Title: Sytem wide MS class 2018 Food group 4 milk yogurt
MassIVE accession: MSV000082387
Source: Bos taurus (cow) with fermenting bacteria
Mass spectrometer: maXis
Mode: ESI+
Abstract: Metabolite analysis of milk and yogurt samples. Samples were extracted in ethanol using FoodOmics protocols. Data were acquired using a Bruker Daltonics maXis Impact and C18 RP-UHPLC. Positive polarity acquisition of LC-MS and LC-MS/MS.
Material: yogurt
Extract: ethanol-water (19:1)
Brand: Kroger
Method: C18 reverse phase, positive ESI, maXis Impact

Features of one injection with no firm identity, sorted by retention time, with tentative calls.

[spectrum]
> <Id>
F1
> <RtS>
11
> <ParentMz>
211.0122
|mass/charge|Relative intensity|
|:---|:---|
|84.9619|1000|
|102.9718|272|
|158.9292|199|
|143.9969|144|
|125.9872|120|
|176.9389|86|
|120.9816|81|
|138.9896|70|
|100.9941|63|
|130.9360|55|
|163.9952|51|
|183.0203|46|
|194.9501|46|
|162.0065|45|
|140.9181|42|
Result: Likely inorganic or metal-containing ion.

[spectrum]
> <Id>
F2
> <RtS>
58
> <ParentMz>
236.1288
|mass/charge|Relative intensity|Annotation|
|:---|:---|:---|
|119.0739|1000|C8H9N+•|
|190.1219|367||
|118.0664|188|C8H8N+|
|120.0795|148||
|172.1146|144||
|103.0579|136||
|116.9644|120||
|98.9763|77||
|157.0884|77||
|90.9496|49||
|134.9756|49||
Result: Likely formula C13H17NO3 ([M+H]+, ion C13H18NO3+). Class: Carboxylic acids and derivatives. This scan alone may not settle the call.
Chance of each structure for C13H17NO3 [M+H]+: CC(=O)C(C)NC(Cc1ccccc1)C(=O)O (in silico), p=17% | something else, p=83%

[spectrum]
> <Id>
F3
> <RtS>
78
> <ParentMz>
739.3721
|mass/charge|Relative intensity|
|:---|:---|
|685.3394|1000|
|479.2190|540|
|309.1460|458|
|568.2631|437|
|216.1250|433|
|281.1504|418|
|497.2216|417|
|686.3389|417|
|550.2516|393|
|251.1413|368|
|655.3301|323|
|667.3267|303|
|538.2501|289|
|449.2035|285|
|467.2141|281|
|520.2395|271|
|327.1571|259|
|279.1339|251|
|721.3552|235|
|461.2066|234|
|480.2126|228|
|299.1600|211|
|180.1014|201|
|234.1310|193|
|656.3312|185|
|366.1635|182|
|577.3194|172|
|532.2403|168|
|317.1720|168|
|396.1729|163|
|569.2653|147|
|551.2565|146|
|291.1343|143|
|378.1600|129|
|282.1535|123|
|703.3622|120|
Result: Mass differences fit C6H10O5 to 577.3194.

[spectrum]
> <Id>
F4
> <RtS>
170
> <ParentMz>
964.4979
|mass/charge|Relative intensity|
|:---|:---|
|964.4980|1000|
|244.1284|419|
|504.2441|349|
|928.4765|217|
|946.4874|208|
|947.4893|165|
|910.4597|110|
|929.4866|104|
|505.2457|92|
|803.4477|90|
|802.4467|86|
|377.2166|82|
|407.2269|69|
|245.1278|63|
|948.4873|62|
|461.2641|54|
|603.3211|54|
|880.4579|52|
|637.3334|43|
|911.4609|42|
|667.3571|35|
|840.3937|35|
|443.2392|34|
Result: Mass differences fit H2O to 946.4874, 2 H2O to 928.4765, C6H10O5 to 802.4467.

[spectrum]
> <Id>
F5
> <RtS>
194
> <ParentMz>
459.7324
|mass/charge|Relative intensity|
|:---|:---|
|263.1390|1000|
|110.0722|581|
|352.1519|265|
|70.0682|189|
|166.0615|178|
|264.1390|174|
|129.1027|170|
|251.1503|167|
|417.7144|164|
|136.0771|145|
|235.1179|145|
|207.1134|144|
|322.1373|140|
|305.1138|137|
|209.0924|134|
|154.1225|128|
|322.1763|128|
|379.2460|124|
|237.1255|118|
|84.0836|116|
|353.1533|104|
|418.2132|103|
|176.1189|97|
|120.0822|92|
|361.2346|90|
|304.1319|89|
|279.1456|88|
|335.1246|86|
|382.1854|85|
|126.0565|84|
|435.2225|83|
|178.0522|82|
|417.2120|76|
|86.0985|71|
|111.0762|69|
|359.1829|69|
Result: Fragments with one fitting formula: 129.1027 C6H13N2O+.

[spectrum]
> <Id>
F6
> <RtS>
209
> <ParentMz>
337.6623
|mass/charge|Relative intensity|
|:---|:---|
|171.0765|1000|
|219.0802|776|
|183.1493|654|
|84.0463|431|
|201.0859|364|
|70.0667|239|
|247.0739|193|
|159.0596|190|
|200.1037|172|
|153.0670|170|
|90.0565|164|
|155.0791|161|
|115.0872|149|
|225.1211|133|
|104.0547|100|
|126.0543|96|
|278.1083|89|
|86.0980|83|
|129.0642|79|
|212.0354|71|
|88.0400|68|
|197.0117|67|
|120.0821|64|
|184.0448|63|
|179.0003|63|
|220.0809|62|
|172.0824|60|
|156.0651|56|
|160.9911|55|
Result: Fragments with one fitting formula: 115.0872 C5H11N2O+, 88.0400 C3H6NO2+.

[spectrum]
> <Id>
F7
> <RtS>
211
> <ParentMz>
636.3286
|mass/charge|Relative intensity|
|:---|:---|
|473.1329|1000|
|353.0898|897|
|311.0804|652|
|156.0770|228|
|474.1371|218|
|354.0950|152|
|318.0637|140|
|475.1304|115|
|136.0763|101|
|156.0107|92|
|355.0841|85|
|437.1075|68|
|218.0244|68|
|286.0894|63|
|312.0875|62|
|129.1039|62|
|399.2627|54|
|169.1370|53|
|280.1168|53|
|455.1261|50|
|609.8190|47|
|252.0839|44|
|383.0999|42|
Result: Fragments with one fitting formula: 156.0770 C6H10N3O2+, 136.0763 C8H10NO+.

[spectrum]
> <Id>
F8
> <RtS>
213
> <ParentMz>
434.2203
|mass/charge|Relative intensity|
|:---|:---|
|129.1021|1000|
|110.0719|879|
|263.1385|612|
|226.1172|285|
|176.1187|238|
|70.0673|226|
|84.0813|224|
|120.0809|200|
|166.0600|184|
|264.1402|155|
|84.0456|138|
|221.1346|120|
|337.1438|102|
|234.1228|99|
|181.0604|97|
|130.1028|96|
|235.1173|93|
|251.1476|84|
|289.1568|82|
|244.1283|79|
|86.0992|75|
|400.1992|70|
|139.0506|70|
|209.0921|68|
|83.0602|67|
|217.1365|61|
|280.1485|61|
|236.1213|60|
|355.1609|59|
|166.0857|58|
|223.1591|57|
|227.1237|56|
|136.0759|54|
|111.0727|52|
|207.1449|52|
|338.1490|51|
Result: Fragments with one fitting formula: 139.0506 C6H7N2O2+, 136.0759 C8H10NO+, 120.0809 C8H10N+, 84.0813 C5H10N+, 83.0602 C4H7N2+.

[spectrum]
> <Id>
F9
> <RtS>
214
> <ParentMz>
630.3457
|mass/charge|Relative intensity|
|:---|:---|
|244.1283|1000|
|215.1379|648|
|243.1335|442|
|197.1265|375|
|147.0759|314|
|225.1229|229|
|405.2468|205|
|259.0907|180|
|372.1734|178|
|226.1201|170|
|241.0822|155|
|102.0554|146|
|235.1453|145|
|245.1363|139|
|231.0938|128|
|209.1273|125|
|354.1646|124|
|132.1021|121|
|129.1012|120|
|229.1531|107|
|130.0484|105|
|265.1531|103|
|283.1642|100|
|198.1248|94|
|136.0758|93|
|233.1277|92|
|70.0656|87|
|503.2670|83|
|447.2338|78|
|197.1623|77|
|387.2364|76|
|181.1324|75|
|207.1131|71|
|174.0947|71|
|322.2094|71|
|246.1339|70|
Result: Fragments with one fitting formula: 102.0554 C4H8NO2+, 70.0656 C4H8N+.

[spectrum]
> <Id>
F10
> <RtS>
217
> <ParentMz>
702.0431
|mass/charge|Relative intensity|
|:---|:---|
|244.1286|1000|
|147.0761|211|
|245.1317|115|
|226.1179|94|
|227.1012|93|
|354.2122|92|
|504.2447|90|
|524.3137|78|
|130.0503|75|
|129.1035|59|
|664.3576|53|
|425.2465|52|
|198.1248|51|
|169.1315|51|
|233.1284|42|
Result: Fragments with one fitting formula: 147.0761 C5H11N2O3+, 130.0503 C5H8NO3+.

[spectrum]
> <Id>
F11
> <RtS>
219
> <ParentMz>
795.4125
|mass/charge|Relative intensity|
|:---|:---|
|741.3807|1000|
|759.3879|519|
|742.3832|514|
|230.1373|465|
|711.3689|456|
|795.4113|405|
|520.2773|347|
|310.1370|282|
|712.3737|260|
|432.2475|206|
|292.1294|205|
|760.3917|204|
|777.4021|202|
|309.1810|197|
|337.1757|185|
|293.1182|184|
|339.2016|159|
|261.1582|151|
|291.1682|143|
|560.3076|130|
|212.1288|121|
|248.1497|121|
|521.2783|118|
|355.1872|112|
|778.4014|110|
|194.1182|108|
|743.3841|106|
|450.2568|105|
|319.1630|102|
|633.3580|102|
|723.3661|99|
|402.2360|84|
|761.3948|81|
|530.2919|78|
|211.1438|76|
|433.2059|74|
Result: Mass differences fit H2O to 777.4021, 3 H2O to 741.3807.

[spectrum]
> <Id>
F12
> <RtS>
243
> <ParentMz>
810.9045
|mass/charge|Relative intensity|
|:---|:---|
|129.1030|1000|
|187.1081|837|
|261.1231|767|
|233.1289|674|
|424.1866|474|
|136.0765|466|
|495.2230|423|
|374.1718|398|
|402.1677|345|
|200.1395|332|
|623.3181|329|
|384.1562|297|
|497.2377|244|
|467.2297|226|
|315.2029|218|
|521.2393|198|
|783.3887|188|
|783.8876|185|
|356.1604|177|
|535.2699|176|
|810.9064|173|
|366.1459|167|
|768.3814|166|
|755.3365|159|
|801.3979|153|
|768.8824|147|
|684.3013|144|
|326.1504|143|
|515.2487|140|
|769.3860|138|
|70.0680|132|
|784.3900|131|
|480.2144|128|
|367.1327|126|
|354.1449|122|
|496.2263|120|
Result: Fragments with one fitting formula: 136.0765 C8H10NO+, 129.1030 C6H13N2O+.

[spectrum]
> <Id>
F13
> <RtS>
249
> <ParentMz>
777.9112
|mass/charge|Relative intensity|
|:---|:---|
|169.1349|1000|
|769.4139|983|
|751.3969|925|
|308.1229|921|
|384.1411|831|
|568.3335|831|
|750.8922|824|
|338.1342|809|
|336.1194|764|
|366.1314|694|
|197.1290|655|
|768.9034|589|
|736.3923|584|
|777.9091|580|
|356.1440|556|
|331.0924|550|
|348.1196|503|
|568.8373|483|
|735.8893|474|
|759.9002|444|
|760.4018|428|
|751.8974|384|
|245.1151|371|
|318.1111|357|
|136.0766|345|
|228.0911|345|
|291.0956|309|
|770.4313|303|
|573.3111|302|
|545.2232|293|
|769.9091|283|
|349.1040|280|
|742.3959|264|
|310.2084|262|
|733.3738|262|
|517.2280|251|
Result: Mass differences fit H2O to 759.9002. Fragments with one fitting formula: 136.0766 C8H10NO+.

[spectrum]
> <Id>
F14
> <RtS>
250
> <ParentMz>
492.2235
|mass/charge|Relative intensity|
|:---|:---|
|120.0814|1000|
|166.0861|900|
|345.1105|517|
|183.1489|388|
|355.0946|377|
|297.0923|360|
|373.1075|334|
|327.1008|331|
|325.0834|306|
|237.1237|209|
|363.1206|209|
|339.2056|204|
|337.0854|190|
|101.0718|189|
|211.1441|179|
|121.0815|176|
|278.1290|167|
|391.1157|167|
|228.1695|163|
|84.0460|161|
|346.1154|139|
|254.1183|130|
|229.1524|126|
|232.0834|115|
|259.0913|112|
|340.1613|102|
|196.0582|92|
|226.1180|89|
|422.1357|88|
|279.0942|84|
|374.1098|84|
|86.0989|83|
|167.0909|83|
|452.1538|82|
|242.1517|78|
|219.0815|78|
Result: Fragments with one fitting formula: 120.0814 C8H10N+, 101.0718 C4H9N2O+.

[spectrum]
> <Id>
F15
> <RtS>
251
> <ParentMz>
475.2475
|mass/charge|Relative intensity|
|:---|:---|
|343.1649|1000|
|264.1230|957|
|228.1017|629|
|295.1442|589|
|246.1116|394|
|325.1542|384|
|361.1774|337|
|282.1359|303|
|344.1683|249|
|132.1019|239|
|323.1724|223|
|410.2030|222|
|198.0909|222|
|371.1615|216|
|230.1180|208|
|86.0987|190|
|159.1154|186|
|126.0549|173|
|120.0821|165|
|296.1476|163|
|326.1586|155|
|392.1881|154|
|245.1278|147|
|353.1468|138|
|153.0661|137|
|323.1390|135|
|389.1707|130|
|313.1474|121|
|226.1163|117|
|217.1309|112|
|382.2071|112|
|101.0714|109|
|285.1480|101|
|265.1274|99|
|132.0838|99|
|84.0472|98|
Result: Fragments with one fitting formula: 101.0714 C4H9N2O+.

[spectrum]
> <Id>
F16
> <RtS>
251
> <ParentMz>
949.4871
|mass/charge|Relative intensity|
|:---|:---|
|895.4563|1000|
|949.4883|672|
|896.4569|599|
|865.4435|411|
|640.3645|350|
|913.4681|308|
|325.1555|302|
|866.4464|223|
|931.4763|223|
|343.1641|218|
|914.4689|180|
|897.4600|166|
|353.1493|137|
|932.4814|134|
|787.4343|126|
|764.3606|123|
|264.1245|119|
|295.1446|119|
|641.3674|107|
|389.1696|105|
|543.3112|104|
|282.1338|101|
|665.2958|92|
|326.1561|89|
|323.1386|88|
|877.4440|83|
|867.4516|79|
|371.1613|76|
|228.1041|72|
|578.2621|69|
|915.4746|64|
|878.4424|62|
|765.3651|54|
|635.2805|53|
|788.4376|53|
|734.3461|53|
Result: Mass differences fit H2O to 931.4763, 2 H2O to 913.4681, 3 H2O to 895.4563, C6H10O5 to 787.4343.
